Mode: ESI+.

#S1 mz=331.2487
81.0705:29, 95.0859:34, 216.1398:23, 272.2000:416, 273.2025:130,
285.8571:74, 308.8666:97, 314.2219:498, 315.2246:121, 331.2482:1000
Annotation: Ion formula probably C18H35O5+. A better scan would help confirm this. Retention time: 4.2 min.

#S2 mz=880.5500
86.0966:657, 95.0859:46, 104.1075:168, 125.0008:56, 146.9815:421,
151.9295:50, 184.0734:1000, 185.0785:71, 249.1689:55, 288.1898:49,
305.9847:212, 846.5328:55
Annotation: By mass alone: 104.1075 C5H14NO+, 86.0966 C5H12N+. Retention time: 7.0 min.

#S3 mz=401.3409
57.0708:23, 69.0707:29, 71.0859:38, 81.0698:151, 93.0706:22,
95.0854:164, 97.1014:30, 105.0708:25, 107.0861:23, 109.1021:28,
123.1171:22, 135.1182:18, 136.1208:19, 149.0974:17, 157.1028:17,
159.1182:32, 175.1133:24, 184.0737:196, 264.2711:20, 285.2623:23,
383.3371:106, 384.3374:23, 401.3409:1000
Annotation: By mass alone: 123.1171 C9H15+, 109.1021 C8H13+, 107.0861 C8H11+, 105.0708 C8H9+, 97.1014 C7H13+, 95.0854 C7H11+, 93.0706 C7H9+, 81.0698 C6H9+, 71.0859 C5H11+, 69.0707 C5H9+, 57.0708 C4H9+. Retention time: 5.9 min.

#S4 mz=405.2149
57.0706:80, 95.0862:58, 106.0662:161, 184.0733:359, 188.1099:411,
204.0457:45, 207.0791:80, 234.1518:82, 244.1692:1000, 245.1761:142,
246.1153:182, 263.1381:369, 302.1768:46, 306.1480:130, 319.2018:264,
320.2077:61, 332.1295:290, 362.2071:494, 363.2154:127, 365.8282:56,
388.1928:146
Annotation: By mass alone: 95.0862 C7H11+, 57.0706 C4H9+. Retention time: 4.6 min.

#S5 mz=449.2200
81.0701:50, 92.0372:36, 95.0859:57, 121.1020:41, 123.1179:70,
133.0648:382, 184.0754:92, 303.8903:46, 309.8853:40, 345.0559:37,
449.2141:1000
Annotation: By mass alone: 121.1020 C9H13+, 95.0859 C7H11+, 81.0701 C6H9+. Retention time: 4.7 min.

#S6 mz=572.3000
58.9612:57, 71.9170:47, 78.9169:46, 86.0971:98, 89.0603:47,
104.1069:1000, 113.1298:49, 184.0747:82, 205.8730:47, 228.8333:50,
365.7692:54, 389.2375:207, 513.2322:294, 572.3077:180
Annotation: By mass alone: 104.1069 C5H14NO+, 86.0971 C5H12N+. Retention time: 4.1 min.

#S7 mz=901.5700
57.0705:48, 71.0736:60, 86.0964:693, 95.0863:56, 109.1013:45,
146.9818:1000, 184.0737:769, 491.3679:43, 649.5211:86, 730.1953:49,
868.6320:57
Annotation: By mass alone: 95.0863 C7H11+, 86.0964 C5H12N+. Retention time: 6.3 min.

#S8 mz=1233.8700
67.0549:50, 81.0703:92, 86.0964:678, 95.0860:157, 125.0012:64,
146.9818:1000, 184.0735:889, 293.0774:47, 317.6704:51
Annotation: By mass alone: 95.0860 C7H11+, 86.0964 C5H12N+, 81.0703 C6H9+, 67.0549 C5H7+. Retention time: 6.4 min.

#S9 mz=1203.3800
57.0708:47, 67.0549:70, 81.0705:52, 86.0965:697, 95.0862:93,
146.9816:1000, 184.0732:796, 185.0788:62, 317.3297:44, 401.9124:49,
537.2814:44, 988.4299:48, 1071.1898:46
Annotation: By mass alone: 95.0862 C7H11+, 86.0965 C5H12N+, 81.0705 C6H9+, 67.0549 C5H7+. Retention time: 6.6 min.

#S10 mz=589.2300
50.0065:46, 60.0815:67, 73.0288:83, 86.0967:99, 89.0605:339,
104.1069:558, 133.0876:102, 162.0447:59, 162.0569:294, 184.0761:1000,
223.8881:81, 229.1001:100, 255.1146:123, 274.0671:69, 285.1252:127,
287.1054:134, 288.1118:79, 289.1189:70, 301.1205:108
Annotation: By mass alone: 104.1069 C5H14NO+, 89.0605 C4H9O2+, 86.0967 C5H12N+, 73.0288 C3H5O2+, 60.0815 C3H10N+. Retention time: 4.1 min.

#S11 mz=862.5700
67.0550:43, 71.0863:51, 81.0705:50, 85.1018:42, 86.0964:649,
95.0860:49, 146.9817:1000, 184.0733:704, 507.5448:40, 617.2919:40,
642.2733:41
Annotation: By mass alone: 86.0964 C5H12N+, 71.0863 C5H11+. Retention time: 7.4 min.

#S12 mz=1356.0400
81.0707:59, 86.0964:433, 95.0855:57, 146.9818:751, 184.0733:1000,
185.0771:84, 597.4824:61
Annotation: By mass alone: 95.0855 C7H11+, 86.0964 C5H12N+, 81.0707 C6H9+. Retention time: 5.8 min.

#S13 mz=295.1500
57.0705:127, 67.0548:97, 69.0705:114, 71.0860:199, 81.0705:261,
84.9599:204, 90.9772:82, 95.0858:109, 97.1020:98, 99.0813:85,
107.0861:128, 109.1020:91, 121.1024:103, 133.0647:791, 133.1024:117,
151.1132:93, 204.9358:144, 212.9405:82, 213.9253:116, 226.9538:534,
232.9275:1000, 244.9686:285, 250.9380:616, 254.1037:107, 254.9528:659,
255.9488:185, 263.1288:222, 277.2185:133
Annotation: By mass alone: 109.1020 C8H13+, 107.0861 C8H11+, 99.0813 C6H11O+, 97.1020 C7H13+, 95.0858 C7H11+, 81.0705 C6H9+, 71.0860 C5H11+, 69.0705 C5H9+, 67.0548 C5H7+, 57.0705 C4H9+. Retention time: 4.6 min.

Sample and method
Organism: Homo sapiens
Mass spectrometer: Q Exactive
Preparation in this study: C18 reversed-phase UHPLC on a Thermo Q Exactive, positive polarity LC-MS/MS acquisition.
Material: blood plasma
Method: C18 RP-UHPLC, positive mode, Q Exactive
Data set: ONR HumanStudy
